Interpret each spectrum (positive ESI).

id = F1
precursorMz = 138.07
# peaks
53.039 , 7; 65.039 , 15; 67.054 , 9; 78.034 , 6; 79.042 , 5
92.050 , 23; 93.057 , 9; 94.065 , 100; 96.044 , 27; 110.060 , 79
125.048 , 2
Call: Unassigned. RT 607 s.

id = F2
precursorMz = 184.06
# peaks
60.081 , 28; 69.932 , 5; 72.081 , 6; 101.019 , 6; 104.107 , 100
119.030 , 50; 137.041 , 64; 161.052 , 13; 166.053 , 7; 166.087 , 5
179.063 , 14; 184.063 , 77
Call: Low-mass fragments fit 72.081 C4H10N+, 60.081 C3H10N+. RT 612 s.

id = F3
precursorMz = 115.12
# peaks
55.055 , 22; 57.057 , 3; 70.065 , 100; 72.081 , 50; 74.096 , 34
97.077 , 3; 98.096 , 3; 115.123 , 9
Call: Unknown. RT 606 s.

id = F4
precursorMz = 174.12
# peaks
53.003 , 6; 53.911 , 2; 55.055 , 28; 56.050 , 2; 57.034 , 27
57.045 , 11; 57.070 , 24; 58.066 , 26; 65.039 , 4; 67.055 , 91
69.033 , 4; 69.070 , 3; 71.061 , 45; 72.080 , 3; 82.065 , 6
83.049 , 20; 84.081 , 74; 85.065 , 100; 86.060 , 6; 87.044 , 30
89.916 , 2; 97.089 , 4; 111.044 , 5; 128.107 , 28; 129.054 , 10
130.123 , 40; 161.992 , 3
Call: No confident match or formula. RT 610 s.

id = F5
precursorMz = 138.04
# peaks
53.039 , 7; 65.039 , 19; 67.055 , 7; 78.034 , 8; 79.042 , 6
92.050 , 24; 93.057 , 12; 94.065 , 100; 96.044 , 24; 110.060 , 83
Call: Unassigned. RT 607 s.

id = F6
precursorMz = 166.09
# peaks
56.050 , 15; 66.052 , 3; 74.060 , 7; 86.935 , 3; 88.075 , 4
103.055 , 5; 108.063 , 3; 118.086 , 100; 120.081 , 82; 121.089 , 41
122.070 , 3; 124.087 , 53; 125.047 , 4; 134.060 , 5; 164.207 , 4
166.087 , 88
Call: Low-mass fragments fit 118.086 C5H12NO2+, 74.060 C3H8NO+. RT 611 s.

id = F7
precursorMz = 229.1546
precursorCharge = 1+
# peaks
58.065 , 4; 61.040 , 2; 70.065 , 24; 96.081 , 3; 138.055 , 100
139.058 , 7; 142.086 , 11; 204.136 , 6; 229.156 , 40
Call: Low-mass fragments fit 142.086 C7H12NO2+, 70.065 C4H8N+. Commonly read as 70.065 (proline immonium), though other structures fit. RT 611 s.

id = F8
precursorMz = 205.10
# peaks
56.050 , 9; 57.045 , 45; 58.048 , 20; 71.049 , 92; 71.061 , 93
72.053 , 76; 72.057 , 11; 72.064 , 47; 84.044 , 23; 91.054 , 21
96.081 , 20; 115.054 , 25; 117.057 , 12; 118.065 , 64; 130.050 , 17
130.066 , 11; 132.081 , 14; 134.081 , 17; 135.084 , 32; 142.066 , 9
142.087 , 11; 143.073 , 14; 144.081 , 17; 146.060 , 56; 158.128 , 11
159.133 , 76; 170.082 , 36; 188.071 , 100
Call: Low-mass fragments fit 115.054 C9H7+, 84.044 C4H6NO+, 71.061 C3H7N2+, 71.049 C4H7O+, 57.045 C2H5N2+. Commonly read as 84.044 (glutamate or glutamine fragment), though other structures fit. RT 613 s.

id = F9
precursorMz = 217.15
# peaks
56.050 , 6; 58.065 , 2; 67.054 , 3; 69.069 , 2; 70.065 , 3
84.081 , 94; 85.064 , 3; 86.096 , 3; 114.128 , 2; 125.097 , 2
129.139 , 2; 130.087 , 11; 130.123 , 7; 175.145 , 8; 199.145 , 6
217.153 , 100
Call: Low-mass fragments fit 84.081 C5H10N+, 56.050 C3H6N+. Commonly read as 84.081 (lysine or pipecolate immonium), though other structures fit. RT 614 s.

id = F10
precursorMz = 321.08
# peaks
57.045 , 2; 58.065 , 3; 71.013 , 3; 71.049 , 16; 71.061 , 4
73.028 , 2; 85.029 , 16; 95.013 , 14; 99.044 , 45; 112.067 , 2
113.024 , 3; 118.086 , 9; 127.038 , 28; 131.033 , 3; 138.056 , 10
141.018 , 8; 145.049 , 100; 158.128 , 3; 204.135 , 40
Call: Low-mass fragments fit 118.086 C5H12NO2+, 99.044 C5H7O2+, 95.013 C5H3O2+, 85.029 C4H5O2+, 71.049 C4H7O+. RT 609 s.

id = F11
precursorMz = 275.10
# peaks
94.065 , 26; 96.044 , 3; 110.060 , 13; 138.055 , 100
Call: The ion at 138.055 would be the monomer if this is a proton-bound dimer. Low-mass fragments fit 138.055 C7H8NO2+, 110.060 C6H8NO+, 94.065 C6H8N+. RT 607 s.

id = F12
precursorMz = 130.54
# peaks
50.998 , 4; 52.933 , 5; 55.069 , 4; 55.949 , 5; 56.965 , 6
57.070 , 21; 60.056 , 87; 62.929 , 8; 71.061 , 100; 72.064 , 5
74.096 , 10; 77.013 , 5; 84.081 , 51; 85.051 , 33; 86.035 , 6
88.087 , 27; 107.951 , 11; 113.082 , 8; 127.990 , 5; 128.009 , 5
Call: No annotation. RT 608 s.

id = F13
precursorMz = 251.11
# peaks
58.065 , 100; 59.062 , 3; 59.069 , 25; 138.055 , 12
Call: Low-mass fragments fit 138.055 C7H8NO2+, 58.065 C3H8N+. RT 609 s.

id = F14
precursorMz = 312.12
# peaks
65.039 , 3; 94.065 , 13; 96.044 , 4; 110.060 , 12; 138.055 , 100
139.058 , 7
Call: Low-mass fragments fit 138.055 C7H8NO2+, 110.060 C6H8NO+, 94.065 C6H8N+. RT 609 s.

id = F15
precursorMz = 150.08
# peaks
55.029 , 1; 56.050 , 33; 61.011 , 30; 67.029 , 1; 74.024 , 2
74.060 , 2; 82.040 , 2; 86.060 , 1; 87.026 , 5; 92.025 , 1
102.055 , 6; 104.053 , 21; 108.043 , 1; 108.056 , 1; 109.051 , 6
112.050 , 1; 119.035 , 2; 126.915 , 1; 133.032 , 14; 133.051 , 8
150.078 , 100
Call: Low-mass fragments fit 56.050 C3H6N+. RT 610 s.

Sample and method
Organism or sample type: Homo sapiens
Acquired on: Q Exactive
Method: pHILIC, Q Exactive, positive mode MS/MS
Clinical group: resistant hypertension patients
Extract: chloroform/methanol/water (1:3:1)
Smoking: ExSmoker
Material: urine
Dataset: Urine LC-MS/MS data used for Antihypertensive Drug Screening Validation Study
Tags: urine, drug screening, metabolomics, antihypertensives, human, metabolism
